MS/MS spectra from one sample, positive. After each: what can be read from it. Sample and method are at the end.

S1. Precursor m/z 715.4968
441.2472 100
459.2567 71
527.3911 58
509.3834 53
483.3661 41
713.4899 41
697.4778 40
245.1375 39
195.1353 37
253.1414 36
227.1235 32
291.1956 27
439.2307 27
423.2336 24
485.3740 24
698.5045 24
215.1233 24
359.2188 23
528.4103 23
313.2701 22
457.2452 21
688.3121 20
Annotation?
Not annotated. It comes off at 481 s.

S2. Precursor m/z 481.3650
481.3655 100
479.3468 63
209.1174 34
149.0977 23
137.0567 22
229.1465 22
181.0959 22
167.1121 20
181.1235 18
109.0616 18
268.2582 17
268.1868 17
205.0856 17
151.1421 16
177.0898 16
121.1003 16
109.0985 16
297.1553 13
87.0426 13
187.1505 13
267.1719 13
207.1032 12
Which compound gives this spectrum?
Low-mass fragments fit 87.0426 C4H7O2+. It comes off at 483 s.

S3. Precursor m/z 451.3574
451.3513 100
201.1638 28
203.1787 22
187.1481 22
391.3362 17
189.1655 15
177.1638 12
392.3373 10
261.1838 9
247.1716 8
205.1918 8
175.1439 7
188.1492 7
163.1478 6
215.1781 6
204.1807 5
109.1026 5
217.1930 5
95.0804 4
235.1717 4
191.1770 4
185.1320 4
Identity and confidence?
Mass differences fit C2H4O2 to 391.3362. Low-mass fragments fit 163.1478 C12H19+. It comes off at 484 s.

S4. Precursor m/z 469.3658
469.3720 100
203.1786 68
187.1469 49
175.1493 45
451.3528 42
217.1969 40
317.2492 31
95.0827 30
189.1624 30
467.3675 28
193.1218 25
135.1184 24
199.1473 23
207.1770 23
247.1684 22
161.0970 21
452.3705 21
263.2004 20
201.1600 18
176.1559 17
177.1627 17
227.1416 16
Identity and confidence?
Mass differences fit H2O to 451.3528. It comes off at 484 s.

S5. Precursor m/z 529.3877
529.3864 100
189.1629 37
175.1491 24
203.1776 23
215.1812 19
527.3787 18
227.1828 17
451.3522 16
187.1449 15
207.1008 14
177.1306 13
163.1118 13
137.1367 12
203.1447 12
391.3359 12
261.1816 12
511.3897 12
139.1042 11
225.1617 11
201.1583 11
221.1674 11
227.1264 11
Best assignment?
Ion formula probably C33H53O5+. It comes off at 484 s.

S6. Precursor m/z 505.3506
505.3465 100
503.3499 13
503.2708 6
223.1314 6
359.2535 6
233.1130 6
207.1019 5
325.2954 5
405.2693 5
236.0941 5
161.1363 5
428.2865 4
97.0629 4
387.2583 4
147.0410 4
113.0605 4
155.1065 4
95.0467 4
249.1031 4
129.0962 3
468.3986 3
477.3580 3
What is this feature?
Mass differences fit CO to 477.3580. Low-mass fragments fit 113.0605 C6H9O2+. It comes off at 484 s.

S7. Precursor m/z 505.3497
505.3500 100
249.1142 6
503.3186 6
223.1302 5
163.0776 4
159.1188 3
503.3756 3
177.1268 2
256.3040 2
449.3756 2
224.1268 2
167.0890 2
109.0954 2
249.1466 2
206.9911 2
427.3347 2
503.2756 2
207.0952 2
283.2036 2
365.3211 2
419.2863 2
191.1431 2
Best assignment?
Ion formula probably C30H49O6+. This scan alone may not settle the call. It comes off at 485 s.

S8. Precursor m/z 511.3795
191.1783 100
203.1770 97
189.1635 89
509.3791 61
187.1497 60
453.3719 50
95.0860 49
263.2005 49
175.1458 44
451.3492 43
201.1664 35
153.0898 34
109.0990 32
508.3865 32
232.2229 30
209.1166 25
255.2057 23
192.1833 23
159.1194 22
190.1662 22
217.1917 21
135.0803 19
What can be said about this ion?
Low-mass fragments fit 95.0860 C7H11+. It comes off at 485 s.

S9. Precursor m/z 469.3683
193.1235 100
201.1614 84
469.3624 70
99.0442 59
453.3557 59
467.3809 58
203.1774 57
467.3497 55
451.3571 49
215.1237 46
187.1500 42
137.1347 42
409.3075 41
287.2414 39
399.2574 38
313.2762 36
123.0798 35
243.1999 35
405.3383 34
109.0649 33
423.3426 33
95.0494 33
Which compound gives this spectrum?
Mass differences fit H2O to 451.3571. It comes off at 485 s.

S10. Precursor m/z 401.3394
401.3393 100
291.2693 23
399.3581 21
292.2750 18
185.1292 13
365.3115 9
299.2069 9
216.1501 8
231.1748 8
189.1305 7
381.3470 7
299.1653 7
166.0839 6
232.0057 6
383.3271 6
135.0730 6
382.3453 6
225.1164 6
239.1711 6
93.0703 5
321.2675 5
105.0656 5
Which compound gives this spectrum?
Ion formula probably C27H45O2+. It comes off at 489 s.

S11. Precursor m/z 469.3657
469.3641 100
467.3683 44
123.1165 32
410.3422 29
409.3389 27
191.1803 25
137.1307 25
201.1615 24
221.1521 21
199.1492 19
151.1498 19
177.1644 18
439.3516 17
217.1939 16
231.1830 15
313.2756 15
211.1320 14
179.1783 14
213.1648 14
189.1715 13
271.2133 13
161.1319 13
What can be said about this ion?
Ion formula C31H49O3+; adduct and structure open. This scan alone may not settle the call. It comes off at 490 s.

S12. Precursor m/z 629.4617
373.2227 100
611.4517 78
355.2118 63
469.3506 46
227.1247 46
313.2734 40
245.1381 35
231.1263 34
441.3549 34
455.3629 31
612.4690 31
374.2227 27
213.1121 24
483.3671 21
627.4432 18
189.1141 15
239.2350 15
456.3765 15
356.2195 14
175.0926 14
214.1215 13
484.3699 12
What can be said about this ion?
Ion formula probably C35H65O9+. This spectrum alone may not be enough to confirm it. Estimated probability 0.55. It comes off at 491 s.
Peak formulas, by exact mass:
  611.4517 = C35H63O8+ loss of H2O
  483.3671 = C28H51O6+
  469.3506 = C27H49O6+
  441.3549 = C26H49O5+
  373.2227 = C19H33O7+
  355.2118 = C19H31O6+
  313.2734 = C19H37O3+
  245.1381 = C12H21O5+
  239.2350 = C16H31O+
  213.1121 = C11H17O4+

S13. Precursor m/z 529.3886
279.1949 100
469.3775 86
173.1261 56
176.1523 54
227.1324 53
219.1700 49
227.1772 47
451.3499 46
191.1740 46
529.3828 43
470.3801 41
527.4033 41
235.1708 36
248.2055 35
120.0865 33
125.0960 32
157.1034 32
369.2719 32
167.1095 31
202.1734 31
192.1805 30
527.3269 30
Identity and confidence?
Ion formula probably C33H53O5+. This scan alone may not settle the call. Much of the strong signal is not assigned to this ion. It comes off at 491 s.

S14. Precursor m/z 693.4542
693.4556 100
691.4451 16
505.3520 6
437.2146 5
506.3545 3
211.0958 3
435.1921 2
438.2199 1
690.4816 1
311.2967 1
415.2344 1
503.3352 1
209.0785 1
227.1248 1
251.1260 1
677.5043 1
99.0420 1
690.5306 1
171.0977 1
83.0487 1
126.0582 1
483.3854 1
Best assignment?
Ion formula C37H66NaO10+; adduct and structure open. It comes off at 492 s.

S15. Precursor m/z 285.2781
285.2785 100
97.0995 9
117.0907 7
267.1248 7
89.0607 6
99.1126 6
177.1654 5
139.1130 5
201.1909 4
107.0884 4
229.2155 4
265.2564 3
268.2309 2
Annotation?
Likely formula C18H36O2 ([M+H]+, ion C18H37O2+). It comes off at 492 s.

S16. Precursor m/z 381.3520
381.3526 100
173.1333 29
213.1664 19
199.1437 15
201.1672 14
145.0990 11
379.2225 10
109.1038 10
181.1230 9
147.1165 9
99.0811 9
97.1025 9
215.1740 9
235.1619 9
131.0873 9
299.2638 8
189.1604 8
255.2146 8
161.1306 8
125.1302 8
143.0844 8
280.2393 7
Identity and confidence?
Ion formula probably C28H45+. It comes off at 492 s.

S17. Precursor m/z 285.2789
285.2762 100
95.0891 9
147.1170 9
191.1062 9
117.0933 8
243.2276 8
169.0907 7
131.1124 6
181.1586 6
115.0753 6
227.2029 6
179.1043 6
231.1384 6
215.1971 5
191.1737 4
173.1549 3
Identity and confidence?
Ion formula C18H37O2+; adduct and structure open. This scan alone may not settle the call. It comes off at 494 s.

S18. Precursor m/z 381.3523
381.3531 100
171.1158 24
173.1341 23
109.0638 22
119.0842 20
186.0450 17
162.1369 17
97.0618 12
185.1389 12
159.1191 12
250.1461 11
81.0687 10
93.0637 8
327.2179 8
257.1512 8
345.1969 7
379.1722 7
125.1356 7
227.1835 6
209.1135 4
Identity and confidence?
Ion formula probably C28H45+. This scan alone may not settle the call. It comes off at 494 s.

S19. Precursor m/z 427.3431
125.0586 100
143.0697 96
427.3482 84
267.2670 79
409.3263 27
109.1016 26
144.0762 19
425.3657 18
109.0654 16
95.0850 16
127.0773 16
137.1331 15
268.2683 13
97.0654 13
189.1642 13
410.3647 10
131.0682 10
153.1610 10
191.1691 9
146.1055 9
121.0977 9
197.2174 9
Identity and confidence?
Tentative formulas, best first: C25H47O5+, score 0.52. Top candidate: [M+H]+ of C25H46O5. Assuming C25H47O5+: fragments: 267.2670 C18H35O+, 189.1642 C14H21+, 143.0697 C7H11O3+, 137.1331 C10H17+, 125.0586 C7H9O2+, 109.1016 C8H13+, 109.0654 C7H9O+, 97.0654 C6H9O+, 95.0850 C7H11+. It comes off at 495 s.

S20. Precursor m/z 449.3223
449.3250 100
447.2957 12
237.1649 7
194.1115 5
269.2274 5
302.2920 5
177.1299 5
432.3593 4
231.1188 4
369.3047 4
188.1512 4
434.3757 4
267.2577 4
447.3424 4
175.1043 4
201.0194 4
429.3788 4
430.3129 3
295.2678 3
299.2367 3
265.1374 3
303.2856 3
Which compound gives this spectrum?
Ion formula probably C25H46NaO5+. Another ion of the same compound would help confirm this. It comes off at 495 s.

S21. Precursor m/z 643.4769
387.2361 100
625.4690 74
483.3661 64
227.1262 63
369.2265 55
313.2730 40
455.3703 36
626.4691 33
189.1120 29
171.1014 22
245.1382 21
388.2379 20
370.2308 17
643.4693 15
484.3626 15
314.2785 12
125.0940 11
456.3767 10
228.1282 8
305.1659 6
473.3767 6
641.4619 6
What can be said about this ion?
Ion formula probably C36H67O9+. It comes off at 497 s.
Peak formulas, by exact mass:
  625.4690 = C36H65O8+ loss of H2O
  483.3661 = C28H51O6+
  455.3703 = C27H51O5+
  387.2361 = C20H35O7+
  369.2265 = C20H33O6+
  313.2730 = C19H37O3+
  245.1382 = C12H21O5+
  227.1262 = C12H19O4+
  189.1120 = C9H17O4+
  171.1014 = C9H15O3+

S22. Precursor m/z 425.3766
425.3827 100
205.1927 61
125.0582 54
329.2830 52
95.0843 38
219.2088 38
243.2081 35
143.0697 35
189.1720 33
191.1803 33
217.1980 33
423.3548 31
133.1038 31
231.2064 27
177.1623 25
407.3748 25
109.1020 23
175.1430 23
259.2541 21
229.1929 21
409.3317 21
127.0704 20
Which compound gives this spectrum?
Low-mass fragments fit 109.1020 C8H13+. It comes off at 498 s.

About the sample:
Mass spectrometer: maXis
Run details: run type: blank
Project: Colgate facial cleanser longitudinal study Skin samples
